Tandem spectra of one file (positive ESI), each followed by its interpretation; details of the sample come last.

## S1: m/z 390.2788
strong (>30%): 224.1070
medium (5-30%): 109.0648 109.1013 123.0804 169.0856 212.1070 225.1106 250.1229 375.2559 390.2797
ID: Low-mass fragments fit 109.1013 C8H13+. Candidate ion formulas, none certain: C27H36NO+ (68% of fragment height). Observed at 7.6 min.

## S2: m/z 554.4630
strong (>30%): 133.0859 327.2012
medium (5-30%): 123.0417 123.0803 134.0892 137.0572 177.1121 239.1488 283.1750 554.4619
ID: Unknown. Observed at 8.0 min.

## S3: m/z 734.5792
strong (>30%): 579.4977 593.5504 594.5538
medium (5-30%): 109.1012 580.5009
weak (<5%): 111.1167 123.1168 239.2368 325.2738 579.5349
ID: Low-mass fragments fit 109.1012 C8H13+. Candidate ion formulas, none certain: C39H81N3O7P+ (97% of fragment height). Observed at 8.2 min.

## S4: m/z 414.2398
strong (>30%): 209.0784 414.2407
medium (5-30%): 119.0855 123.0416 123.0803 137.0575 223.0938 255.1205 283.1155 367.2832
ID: Best ion formula, uncertain: C26H33NNaO2+. Another ion of the same compound would help confirm this. Observed at 8.3 min.

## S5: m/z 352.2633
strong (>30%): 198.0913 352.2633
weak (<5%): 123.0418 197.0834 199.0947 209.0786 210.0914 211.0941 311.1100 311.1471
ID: Best ion formula, uncertain: C24H34NO+. Estimated probability 0.88. Observed at 8.4 min.
Candidates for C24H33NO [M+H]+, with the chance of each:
- 4-(2-ethoxyphenyl)-3-[1-(4-propylcyclohexyl)ethyl]pyridine, CCCC1CCC(C(C)c2cnccc2-c2ccccc2OCC)CC1, p=0.17
- 1-methyl-2-[(1E,3E)-tetradeca-1,3-dienyl]quinolin-4-one, CCCCCCCCCCC=CC=Cc1cc(=O)c2ccccc2n1C, p=0.04
- none of these, p=0.79
Assigned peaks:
- 198.0913 C13H12NO+
- 210.0914 C14H12NO+
- 352.2633 precursor

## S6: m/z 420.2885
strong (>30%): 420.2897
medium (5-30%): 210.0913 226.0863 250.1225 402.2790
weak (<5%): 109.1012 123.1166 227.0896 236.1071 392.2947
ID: Best ion formula, uncertain: C28H38NO2+. Estimated probability 0.60. Observed at 8.6 min.
Assigned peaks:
- 109.1012 C8H13+
- 123.1166 C9H15+
- 210.0913 C14H12NO+
- 226.0863 C14H12NO2+
- 236.1071 C16H14NO+
- 250.1225 C17H16NO+
- 392.2947 C27H38NO+
- 402.2790 C28H36NO+
- 420.2897 precursor

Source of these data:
Species: Streptomyces sp.
MS platform: Q Exactive
Sample metadata: material: culture extract; medium: ISP-2 agar; time: 14 days; method: C18 reversed phase, positive mode DDA, Q Exactive; extract: methanol
Data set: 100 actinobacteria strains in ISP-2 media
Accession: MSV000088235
